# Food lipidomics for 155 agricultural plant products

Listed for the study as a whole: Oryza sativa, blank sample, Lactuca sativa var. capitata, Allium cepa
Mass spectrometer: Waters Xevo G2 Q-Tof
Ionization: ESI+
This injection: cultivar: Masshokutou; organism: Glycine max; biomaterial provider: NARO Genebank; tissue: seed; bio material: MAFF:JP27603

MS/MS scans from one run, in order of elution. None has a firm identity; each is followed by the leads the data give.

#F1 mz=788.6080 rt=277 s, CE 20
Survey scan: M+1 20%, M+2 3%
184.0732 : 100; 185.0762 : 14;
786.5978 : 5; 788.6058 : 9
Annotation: The ion is C44H85NO8P+. Class: Glycerophospholipids. The selected precursor is its M+2 isotope peak.

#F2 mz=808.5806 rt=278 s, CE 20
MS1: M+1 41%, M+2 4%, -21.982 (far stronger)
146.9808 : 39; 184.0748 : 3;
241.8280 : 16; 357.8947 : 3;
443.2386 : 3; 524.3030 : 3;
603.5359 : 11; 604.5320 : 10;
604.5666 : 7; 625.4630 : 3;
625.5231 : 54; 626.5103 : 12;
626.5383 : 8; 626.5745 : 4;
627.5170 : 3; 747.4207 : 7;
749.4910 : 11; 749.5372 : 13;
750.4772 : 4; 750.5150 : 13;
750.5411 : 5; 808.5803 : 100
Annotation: Tentative composition C44H84NNaO8P+. Class: Glycerophospholipids.

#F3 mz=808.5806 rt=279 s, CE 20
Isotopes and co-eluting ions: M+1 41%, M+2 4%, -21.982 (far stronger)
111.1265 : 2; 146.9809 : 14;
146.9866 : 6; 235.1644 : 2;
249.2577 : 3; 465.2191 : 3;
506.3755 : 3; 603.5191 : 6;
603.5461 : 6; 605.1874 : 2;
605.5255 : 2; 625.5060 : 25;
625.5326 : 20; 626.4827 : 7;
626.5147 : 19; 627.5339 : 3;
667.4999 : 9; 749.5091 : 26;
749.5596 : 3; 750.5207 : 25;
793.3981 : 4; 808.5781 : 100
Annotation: Mass differences fit C3H9N to 749.5091. Ion C44H84NNaO8P+, likely [M+Na]+ of C44H84NO8P; structure open. Class: Glycerophospholipids.

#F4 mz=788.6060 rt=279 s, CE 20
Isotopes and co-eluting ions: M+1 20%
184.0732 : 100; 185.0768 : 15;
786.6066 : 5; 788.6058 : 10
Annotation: The ion is C44H85NO8P+. Class: Glycerophospholipids. The selected precursor is its M+2 isotope peak.

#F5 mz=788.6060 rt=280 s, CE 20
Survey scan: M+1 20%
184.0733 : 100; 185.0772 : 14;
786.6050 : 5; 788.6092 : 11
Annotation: The ion is C44H85NO8P+. Class: Glycerophospholipids. The selected precursor is its M+2 isotope peak.

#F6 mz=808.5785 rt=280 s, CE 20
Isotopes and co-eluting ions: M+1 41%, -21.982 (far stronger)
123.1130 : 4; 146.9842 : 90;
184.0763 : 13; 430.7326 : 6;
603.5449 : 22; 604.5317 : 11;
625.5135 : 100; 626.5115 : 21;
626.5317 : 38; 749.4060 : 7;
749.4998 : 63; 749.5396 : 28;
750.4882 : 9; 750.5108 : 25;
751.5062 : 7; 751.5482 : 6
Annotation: The ion is C44H84NNaO8P+. Class: Glycerophospholipids.

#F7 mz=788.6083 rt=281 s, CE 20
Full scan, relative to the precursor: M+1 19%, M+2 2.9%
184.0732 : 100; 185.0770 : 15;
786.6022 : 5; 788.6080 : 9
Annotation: Tentative composition C44H85NO8P+. The selected precursor is its M+2 isotope peak.

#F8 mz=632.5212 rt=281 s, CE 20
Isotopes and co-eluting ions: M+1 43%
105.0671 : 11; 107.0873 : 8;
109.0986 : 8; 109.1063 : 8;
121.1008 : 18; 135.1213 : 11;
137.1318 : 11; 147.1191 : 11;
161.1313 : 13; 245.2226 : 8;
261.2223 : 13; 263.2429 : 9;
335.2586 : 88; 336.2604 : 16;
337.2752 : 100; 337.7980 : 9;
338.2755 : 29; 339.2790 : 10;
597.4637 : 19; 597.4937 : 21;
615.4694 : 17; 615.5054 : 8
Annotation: Ion C39H70NO5+, likely [M+NH4]+ of C39H66O5; structure open. Class: Glycerolipids. A better scan would help confirm this.

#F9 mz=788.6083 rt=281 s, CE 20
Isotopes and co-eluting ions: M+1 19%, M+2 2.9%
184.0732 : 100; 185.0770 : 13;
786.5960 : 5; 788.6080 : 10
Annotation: The ion is C44H85NO8P+. Class: Glycerophospholipids. The selected precursor is its M+2 isotope peak.

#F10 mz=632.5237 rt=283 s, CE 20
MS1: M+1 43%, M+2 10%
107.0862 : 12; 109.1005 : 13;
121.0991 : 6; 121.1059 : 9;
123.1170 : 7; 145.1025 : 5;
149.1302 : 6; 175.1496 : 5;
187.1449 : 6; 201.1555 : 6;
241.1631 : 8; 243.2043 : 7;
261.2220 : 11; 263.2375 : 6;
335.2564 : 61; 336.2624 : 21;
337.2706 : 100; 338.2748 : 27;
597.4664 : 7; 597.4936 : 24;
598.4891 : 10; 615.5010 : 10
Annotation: The ion is C39H70NO5+. A better scan would help confirm this.

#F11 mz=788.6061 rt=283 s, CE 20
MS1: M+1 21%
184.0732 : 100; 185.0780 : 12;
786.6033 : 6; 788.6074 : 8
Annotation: The ion is C44H85NO8P+. Class: Glycerophospholipids. The selected precursor is its M+2 isotope peak.

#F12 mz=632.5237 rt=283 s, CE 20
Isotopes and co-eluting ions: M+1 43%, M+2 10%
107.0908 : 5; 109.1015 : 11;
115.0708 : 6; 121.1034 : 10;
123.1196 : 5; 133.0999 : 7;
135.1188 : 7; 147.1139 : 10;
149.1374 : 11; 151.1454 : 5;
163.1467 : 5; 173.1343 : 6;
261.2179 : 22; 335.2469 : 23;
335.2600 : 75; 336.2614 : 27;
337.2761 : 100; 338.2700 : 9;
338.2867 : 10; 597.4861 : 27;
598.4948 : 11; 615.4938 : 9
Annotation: Mass differences fit H2O + NH3 to 597.4861. The ion is C39H70NO5+. Class: Glycerolipids. A better scan would help confirm this.

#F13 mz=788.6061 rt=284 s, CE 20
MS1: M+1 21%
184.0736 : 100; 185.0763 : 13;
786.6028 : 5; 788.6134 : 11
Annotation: The ion is C44H85NO8P+. Class: Glycerophospholipids. The selected precursor is its M+2 isotope peak.

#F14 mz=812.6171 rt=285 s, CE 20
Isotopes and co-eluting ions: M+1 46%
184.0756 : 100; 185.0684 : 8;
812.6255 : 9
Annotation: Ion C46H87NO8P+, likely [M+H]+ of C46H86NO8P; structure open.

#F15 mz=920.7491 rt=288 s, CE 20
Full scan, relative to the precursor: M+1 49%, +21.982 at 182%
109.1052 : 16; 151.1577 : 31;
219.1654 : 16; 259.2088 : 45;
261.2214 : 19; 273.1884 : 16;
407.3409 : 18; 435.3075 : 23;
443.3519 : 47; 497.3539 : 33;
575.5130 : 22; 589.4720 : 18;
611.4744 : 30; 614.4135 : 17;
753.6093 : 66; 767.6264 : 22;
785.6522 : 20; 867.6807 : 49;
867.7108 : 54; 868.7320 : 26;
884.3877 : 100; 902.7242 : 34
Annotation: Tentative composition C55H102NO9+. Class: Glycerolipids. A better scan would help confirm this.

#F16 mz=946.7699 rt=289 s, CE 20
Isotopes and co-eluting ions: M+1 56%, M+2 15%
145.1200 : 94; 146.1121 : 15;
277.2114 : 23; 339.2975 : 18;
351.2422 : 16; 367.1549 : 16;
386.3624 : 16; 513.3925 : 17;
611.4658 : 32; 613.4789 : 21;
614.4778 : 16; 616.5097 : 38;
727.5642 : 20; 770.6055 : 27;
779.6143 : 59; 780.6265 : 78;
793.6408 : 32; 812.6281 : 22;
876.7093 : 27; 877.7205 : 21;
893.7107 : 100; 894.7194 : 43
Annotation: The ion is C57H104NO9+. A better scan would help confirm this.

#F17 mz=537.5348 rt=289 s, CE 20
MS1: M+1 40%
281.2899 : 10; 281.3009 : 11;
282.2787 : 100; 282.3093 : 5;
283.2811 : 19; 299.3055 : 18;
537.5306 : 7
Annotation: Tentatively N-[2-(hexadecanoylamino)ethyl]hexadecanamide, CCCCCCCCCCCCCCCC(=O)NCCNC(=O)CCCCCCCCCCCCCCC or a related isomer (C34H68N2O2, [M+H]+). Class: Fatty Acyls.
Chance of each structure for C34H68N2O2 [M+H]+: N-[2-(hexadecanoylamino)ethyl]hexadecanamide, CCCCCCCCCCCCCCCC(=O)NCCNC(=O)CCCCCCCCCCCCCCC, p=0.67; other, p=0.33

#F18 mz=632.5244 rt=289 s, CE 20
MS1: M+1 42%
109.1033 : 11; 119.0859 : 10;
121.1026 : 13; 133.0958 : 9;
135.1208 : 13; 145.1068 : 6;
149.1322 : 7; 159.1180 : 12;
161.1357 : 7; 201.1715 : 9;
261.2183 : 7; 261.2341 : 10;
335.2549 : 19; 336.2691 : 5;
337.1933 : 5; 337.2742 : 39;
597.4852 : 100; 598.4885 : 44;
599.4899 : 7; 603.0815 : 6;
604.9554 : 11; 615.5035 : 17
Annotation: Ion C39H70NO5+, likely [M+NH4]+ of C39H66O5; structure open. A better scan would help confirm this.

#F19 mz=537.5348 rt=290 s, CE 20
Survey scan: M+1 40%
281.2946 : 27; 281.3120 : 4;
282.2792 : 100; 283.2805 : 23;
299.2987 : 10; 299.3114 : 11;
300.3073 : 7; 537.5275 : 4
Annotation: Ion C34H69N2O2+, likely [M+H]+ of C34H68N2O2; structure open. A better scan would help confirm this.
Chance of each structure for C34H68N2O2 [M+H]+: N-[2-(hexadecanoylamino)ethyl]hexadecanamide, CCCCCCCCCCCCCCCC(=O)NCCNC(=O)CCCCCCCCCCCCCCC, p=0.44; 2-hexyl-N-[2-(2-hexyldecanoylamino)ethyl]decanamide, CCCCCCCCC(CCCCCC)C(=O)NCCNC(=O)C(CCCCCC)CCCCCCCC, p=0.03; other, p=0.53

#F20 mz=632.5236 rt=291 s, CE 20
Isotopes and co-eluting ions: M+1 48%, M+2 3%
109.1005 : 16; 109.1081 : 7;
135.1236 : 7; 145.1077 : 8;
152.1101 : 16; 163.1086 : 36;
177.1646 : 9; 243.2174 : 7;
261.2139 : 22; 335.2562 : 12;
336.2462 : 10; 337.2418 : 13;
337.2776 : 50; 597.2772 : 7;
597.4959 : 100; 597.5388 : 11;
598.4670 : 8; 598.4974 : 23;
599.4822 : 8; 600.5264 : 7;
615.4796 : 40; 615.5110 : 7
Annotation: The ion is C39H70NO5+.

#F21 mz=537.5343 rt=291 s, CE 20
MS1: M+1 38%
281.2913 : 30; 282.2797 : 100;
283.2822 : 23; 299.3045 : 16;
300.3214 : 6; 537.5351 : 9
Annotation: Ion C34H69N2O2+, likely [M+H]+ of C34H68N2O2; structure open. A better scan would help confirm this.
Chance of each structure for C34H68N2O2 [M+H]+: N-[2-(hexadecanoylamino)ethyl]hexadecanamide, CCCCCCCCCCCCCCCC(=O)NCCNC(=O)CCCCCCCCCCCCCCC, p=0.44; 2-hexyl-N-[2-(2-hexyldecanoylamino)ethyl]decanamide, CCCCCCCCC(CCCCCC)C(=O)NCCNC(=O)C(CCCCCC)CCCCCCCC, p=0.03; other, p=0.53

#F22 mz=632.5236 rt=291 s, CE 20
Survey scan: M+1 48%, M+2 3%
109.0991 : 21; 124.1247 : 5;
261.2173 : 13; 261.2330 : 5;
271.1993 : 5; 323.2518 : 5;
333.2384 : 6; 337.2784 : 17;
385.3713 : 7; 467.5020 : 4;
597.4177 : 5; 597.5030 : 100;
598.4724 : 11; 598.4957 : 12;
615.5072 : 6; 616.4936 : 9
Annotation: The ion is C39H70NO5+. A better scan would help confirm this. Much of the strong signal is not assigned to this ion.
